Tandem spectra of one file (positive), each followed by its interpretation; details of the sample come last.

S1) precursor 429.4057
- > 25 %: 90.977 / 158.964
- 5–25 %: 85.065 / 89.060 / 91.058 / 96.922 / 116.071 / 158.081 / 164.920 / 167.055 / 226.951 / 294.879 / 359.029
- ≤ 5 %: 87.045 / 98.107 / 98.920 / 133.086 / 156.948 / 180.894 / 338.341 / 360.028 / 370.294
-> Low-mass fragments fit 158.081 C7H12NO3+, 116.071 C5H10NO2+, 89.060 C4H9O2+, 85.065 C5H9O+. Retention time: 19.7 min.

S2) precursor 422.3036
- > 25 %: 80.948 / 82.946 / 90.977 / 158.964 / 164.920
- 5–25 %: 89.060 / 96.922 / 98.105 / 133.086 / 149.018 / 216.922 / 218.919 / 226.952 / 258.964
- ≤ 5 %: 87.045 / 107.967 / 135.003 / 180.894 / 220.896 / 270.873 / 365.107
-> Low-mass fragments fit 133.086 C6H13O3+, 89.060 C4H9O2+. Possible markers: 133.086 (polyethylene glycol unit), 89.060 (polyethylene glycol unit). Retention time: 19.7 min.

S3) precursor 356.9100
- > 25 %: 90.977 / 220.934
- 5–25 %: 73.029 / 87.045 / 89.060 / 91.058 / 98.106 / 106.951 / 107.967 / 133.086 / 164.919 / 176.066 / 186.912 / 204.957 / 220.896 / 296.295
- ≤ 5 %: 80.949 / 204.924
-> Low-mass fragments fit 133.086 C6H13O3+, 89.060 C4H9O2+, 87.045 C4H7O2+, 73.029 C3H5O2+. Possible markers: 89.060 (polyethylene glycol unit). Retention time: 19.7 min.

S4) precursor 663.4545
- > 25 %: 439.203 [C26H32O4P+] / 495.266 [C30H40O4P+ (C12H24 lost)]
- 5–25 %: 55.030 / 90.977 / 322.887 / 383.139 / 440.206 / 496.269 / 551.329 [C34H48O4P+ (C8H16 lost)]
- ≤ 5 %: 73.029 / 89.060 / 254.900 / 552.333
-> [M+H]+ of C42H63O4P, probably Tris(2,4-di-tert-butylphenyl)phosphate, CC(C)(C)c1ccc(OP(=O)(Oc2ccc(C(C)(C)C)cc2C(C)(C)C)Oc2ccc(C(C)(C)C)cc2C(C)(C)C)c(C(C)(C)C)c1. (p = 0.80). Retention time: 19.6 min.
Chance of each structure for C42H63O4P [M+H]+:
  Tris(2,4-di-tert-butylphenyl)phosphate, CC(C)(C)c1ccc(OP(=O)(Oc2ccc(C(C)(C)C)cc2C(C)(C)C)Oc2ccc(C(C)(C)C)cc2C(C)(C)C)c(C(C)(C)C)c1 (80%)
  none of these (20%)

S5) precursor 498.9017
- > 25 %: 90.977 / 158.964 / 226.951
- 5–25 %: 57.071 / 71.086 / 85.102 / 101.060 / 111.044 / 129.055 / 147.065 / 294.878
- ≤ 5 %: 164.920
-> Probably not a sample metabolite as such: salt cluster ion, C7H3O10F6Na6+. (p = 0.96). Retention time: 19.5 min.

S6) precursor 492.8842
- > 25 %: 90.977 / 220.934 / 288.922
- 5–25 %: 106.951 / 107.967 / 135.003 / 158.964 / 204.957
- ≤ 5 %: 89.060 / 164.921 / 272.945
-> Reads as inorganic or metal-containing ion. (p = 0.80). Retention time: 19.5 min.

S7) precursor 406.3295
- > 25 %: 360.323 [C22H43NNaO+ (CH2O2 lost)]
- 5–25 %: 90.977 / 135.003 / 164.920 / 220.897 / 254.900 / 270.872 / 361.327 / 406.329 [C23H45NNaO3+ precursor]
- ≤ 5 %: 80.948 / 134.019 / 186.911 / 204.922
-> Best ion formula, uncertain: C23H45NNaO3+. Another ion of the same compound would help confirm this. (p = 0.81). Retention time: 19.6 min.

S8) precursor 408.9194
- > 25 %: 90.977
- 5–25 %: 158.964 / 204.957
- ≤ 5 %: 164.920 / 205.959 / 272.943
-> Reads as inorganic or metal-containing ion. (p = 0.80). Retention time: 19.5 min.

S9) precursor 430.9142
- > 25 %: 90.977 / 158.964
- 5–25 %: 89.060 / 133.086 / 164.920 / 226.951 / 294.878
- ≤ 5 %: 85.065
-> Probably not a sample metabolite as such: salt cluster ion, C6H6O12Na7+. (p = 0.84). Retention time: 19.6 min.

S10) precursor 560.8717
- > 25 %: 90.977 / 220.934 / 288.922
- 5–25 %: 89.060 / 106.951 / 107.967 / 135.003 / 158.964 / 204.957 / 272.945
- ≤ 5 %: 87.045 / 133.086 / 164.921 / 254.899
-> Reads as inorganic or metal-containing ion. (p = 0.80). Retention time: 19.6 min.

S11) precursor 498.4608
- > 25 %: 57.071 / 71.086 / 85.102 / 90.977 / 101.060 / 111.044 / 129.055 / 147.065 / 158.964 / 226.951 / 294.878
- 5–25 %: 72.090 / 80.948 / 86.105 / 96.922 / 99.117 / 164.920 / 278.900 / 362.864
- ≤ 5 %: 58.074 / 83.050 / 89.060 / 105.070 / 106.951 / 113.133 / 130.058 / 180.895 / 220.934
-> Low-mass fragments fit 129.055 C6H9O3+, 111.044 C6H7O2+, 101.060 C5H9O2+, 99.117 C7H15+, 85.102 C6H13+, 71.086 C5H11+. Retention time: 19.7 min.

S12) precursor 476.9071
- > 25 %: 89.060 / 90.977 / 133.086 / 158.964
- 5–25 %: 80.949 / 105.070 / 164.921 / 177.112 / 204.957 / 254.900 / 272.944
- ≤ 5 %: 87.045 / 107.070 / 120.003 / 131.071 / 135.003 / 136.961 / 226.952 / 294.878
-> Reads as inorganic or metal-containing ion. (p = 0.80). Retention time: 19.6 min.

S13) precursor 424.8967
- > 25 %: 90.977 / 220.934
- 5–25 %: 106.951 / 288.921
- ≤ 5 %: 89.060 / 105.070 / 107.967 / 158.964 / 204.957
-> Reads as inorganic or metal-containing ion. (p = 0.80). Retention time: 19.6 min.

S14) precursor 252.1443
- > 25 %: 98.985 / 104.107 [C5H14NO+ (C5H8O5 lost)] / 252.144 [C10H22NO6+ precursor]
- 5–25 %: 132.102 [C6H14NO2+ (C4H8O4 lost)] / 193.050 / 193.086
- ≤ 5 %: 95.086 / 105.111 / 121.101 / 149.096 / 184.979
-> C10H22NO6+; most likely C10H22NO6 as [M]+. No structure assigned. This scan alone may not settle the call. (p = 0.71). Retention time: 19.5 min.
Chance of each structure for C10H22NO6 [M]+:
  C[N+](C)(C)CCOC(=O)C(O)C(O)C(O)CO (in silico) (14%)
  none of these (86%)

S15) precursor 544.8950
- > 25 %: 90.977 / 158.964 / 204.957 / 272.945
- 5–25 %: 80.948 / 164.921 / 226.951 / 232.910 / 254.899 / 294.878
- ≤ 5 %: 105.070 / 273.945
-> Reads as inorganic or metal-containing ion. (p = 0.80). Retention time: 19.6 min.

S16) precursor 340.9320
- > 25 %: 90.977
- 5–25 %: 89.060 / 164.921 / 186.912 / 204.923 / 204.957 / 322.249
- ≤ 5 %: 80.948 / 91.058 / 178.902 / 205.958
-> Reads as inorganic or metal-containing ion. This scan alone may not settle the call. (p = 0.77). Retention time: 19.6 min.

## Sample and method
Source: Mus musculus
MS platform: Q Exactive Plus
Strain: Neuro-2a
Treatment: untreated control
Dose: 0
Material: cells
Project: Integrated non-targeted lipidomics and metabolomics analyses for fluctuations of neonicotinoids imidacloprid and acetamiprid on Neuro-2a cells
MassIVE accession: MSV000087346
